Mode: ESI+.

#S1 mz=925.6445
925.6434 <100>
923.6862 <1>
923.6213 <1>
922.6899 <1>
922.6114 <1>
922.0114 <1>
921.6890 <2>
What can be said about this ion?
Best ion formula, uncertain: C46H94NaO16+. Another ion of the same compound would help confirm this. Elutes at 7.6 min.

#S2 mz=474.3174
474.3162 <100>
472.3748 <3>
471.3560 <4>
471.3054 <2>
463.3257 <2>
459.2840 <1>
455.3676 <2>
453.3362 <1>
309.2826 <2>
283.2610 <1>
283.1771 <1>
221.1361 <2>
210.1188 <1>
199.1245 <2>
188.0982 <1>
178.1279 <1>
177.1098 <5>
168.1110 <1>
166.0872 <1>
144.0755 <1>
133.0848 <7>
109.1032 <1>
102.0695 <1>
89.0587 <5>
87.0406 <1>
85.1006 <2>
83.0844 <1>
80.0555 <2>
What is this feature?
Small ions: 85.1006 C6H13+. Elutes at 7.6 min.

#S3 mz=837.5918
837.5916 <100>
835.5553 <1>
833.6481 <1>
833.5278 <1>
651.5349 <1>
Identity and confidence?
Best ion formula, uncertain: C42H86NaO14+. Another ion of the same compound would help confirm this. Elutes at 7.6 min.

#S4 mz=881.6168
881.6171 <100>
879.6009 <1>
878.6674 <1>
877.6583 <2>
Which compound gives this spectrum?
Best ion formula, uncertain: C44H90NaO15+. Another ion of the same compound would help confirm this. Elutes at 7.6 min.

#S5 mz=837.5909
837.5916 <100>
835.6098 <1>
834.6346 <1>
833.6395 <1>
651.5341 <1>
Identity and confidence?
Best ion formula, uncertain: C42H86NaO14+. Another ion of the same compound would help confirm this. Elutes at 7.6 min.

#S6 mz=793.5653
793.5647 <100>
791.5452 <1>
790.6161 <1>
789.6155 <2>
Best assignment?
Best ion formula, uncertain: C40H82NaO13+. Another ion of the same compound would help confirm this. Elutes at 7.6 min.

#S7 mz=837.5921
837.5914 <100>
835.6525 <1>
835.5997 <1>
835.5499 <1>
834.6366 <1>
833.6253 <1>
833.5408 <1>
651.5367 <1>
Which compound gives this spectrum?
Best ion formula, uncertain: C42H86NaO14+. Another ion of the same compound would help confirm this. Elutes at 7.6 min.

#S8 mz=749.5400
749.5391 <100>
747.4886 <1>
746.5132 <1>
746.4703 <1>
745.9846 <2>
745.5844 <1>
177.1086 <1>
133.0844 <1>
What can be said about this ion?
Best ion formula, uncertain: C38H78NaO12+. Another ion of the same compound would help confirm this. Elutes at 7.6 min.

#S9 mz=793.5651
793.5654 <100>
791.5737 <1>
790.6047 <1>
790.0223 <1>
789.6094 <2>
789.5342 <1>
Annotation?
Best ion formula, uncertain: C40H82NaO13+. Another ion of the same compound would help confirm this. Elutes at 7.6 min.

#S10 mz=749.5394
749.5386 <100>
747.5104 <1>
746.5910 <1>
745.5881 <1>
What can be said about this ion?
Best ion formula, uncertain: C38H78NaO12+. Another ion of the same compound would help confirm this. Elutes at 7.6 min.

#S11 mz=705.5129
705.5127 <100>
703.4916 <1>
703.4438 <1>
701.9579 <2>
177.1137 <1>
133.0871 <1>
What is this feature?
Best ion formula, uncertain: C36H74NaO11+. Another ion of the same compound would help confirm this. Elutes at 7.6 min.

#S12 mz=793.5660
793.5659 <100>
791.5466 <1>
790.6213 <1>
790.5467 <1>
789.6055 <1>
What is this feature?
Best ion formula, uncertain: C40H82NaO13+. Another ion of the same compound would help confirm this. Elutes at 7.6 min.

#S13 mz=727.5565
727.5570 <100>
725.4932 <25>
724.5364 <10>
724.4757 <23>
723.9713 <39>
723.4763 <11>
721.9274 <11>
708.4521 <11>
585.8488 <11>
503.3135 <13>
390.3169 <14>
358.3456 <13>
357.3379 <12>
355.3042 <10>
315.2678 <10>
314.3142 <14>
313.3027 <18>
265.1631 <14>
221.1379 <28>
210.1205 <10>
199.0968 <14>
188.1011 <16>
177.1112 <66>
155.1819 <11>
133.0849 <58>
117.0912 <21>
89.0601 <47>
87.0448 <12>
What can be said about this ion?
Best ion formula, uncertain: C38H79O12+. Elutes at 7.6 min.

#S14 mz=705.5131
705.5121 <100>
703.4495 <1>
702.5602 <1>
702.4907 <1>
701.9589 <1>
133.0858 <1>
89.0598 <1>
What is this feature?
Best ion formula, uncertain: C36H74NaO11+. Another ion of the same compound would help confirm this. Elutes at 7.6 min.

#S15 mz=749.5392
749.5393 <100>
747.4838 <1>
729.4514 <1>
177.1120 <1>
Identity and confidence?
Best ion formula, uncertain: C38H78NaO12+. Another ion of the same compound would help confirm this. Elutes at 7.6 min.
